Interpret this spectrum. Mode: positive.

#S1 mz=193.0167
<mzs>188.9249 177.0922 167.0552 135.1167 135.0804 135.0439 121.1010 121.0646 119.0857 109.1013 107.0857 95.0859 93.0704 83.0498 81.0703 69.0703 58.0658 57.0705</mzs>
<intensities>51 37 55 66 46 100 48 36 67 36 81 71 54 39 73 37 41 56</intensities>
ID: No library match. Formula: undetermined. Low-mass fragments fit 69.0703 C5H9+. RT 15.1 min.

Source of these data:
Source given for the study: environmental samples
Acquired on: Q Exactive HF
Study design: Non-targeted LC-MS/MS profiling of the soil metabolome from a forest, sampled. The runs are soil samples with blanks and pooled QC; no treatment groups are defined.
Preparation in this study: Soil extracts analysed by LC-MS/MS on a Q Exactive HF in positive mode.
Setting: forest
Material: forest soil
Method: positive mode LC-MS/MS, Q Exactive HF
Study: Tuebingen Forest Soil Meta-Metabolome
Tags: Soil, Meta-Metabolome
